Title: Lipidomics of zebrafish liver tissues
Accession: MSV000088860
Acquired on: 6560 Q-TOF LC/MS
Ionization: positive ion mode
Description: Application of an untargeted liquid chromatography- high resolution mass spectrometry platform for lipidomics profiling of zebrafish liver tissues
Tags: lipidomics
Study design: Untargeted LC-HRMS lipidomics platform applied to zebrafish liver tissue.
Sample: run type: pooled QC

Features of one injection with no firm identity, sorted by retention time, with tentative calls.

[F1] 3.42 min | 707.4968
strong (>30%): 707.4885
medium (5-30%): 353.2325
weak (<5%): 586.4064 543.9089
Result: Best ion formula, uncertain: C35H72NaO12+. This ion alone may not settle the call. Estimated probability 0.67.
Fragment ions: 707.4885 C35H72NaO12+ precursor; 353.2325 C20H33O5+

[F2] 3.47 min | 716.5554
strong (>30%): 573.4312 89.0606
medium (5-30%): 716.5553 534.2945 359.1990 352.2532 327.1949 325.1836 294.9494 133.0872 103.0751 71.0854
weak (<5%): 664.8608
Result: Best ion formula, uncertain: C36H78NO12+. Estimated probability 0.51.
Fragment ions: 716.5553 C36H78NO12+ precursor; 327.1949 C21H27O3+; 325.1836 C14H29O8+; 103.0751 C5H11O2+; 89.0606 C4H9O2+; 71.0854 C5H11+

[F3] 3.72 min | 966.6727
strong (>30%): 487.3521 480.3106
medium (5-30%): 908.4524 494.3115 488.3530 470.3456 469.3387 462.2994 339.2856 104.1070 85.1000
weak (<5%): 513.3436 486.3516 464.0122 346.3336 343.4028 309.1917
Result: Small ions: 104.1070 C5H14NO+, 85.1000 C6H13+.

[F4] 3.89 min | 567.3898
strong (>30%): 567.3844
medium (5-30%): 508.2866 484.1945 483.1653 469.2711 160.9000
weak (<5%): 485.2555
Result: Composition C30H56NaO8+; not identified further. This ion alone may not settle the call.

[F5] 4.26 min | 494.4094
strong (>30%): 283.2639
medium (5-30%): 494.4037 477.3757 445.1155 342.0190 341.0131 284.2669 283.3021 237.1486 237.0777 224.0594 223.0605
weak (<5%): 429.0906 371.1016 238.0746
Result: Composition C26H56NO7+; not identified further. This scan alone may not settle the call. Much of the strong signal is not assigned to this ion.

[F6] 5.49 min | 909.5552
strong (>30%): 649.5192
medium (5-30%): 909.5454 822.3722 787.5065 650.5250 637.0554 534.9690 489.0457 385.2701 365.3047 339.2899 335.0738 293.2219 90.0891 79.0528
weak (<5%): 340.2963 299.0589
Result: C49H82O13P+; most likely C49H81O13P as [M+H]+. No structure assigned. Class: Glycerophospholipids. Estimated probability 0.84.
Fragment ions: 909.5454 C49H82O13P+ precursor; 787.5065 C42H76O11P+; 385.2701 C18H42O6P+; 365.3047 C23H41O3+; 339.2899 C21H39O3+; 293.2219 C15H34O3P+

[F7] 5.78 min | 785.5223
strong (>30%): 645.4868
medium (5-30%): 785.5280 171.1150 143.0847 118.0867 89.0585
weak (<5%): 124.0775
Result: Small ions: 143.0847 C11H11+, 118.0867 C5H12NO2+.

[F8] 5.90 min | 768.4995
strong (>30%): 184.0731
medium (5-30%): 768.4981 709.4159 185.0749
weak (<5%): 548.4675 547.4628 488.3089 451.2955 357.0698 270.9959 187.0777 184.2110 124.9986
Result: Best ion formula, uncertain: C40H76KNO8P+. This ion alone may not settle the call. Estimated probability 0.59.
Fragment ions: 768.4981 C40H76KNO8P+ precursor; 709.4159 C37H67KO8P+ (C3H9N lost)

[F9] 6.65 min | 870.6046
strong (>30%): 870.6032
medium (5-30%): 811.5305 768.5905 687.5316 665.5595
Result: Best ion formula, uncertain: C49H86NNaO8P+. Class: Glycerophospholipids. Estimated probability 0.62.

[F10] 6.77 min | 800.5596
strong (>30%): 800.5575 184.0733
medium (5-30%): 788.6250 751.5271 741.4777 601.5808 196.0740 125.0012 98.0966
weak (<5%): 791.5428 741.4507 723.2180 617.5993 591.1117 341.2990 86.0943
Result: Best ion formula, uncertain: C45H80NNaO7P+. This ion alone may not settle the call. Estimated probability 0.67.
Fragment ions: 800.5575 C45H80NNaO7P+ precursor; 741.4777 C42H71NaO7P+ (C3H9N lost); 98.0966 C6H12N+

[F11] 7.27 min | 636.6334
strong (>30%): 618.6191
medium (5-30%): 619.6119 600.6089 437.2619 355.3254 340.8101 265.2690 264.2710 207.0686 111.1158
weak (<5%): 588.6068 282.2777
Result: A weak lead: Cer 41:1;O2, C41H81NO3, [M+H]+. Estimated probability 0.52.
Fragment ions: 618.6191 C41H80NO2+ (H2O lost); 600.6089 C41H78NO+ (2 H2O lost); 588.6068 C40H78NO+ (CH4O2 lost); 111.1158 C8H15+

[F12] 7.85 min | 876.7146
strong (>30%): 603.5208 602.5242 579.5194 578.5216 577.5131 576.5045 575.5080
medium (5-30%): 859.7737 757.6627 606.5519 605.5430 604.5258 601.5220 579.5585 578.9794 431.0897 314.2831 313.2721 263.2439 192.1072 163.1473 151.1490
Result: Best ion formula, uncertain: C54H95NNaO6+. This ion alone may not settle the call. Estimated probability 0.59.
Fragment ions: 757.6627 C47H90NaO5+; 602.5242 C40H69NNaO+; 601.5220 C39H69O4+; 577.5131 C35H70NaO4+; 313.2721 C19H37O3+; 163.1473 C12H19+; 151.1490 C11H19+

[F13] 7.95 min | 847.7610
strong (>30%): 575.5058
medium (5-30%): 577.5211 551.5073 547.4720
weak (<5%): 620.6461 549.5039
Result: Best ion formula, uncertain: C57H99O4+. Estimated probability 0.63.
Fragment ions: 577.5211 C37H69O4+; 575.5058 C37H67O4+; 547.4720 C35H63O4+

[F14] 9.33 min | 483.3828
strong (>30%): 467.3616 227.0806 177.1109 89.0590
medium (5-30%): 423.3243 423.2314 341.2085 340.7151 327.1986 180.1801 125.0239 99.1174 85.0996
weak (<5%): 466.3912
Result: Small ions: 125.0239 C6H5O3+, 99.1174 C7H15+, 89.0590 C4H9O2+. Possible markers: 89.0590 (polyethylene glycol unit).

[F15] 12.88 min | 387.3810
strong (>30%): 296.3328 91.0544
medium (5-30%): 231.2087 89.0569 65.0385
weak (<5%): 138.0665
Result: Small ions: 91.0544 C7H7+, 65.0385 C5H5+. Possible markers: 91.0544 (benzyl or tropylium).

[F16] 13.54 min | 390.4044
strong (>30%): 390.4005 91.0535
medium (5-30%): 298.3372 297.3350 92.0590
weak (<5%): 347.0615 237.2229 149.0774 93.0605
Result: Best ion formula, uncertain: C27H50N+. What was isolated is the M+2 isotope of that ion.
